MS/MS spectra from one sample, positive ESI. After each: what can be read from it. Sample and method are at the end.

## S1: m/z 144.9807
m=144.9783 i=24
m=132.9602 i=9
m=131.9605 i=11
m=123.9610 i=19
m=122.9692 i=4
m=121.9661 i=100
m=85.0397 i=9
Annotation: Reads as inorganic or metal-containing ion. Eluted at 10.0 min.

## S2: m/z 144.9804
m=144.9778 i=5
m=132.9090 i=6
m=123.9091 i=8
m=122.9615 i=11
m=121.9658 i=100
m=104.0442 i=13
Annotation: Tentative composition C2H7ClO3P+. A better scan would help confirm this. Much of the strong signal is not assigned to this ion. Eluted at 9.9 min.

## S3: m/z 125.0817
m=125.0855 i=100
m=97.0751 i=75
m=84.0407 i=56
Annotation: Tentative composition C5H9N4+. A better scan would help confirm this. Eluted at 9.7 min.

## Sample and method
Species: Homo sapiens
MS platform: maXis
Clinical group: liver cirrhosis
Material: feces
Extract: methanol-water (1:1)
Method: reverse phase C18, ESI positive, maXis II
Study: twin study
Accession: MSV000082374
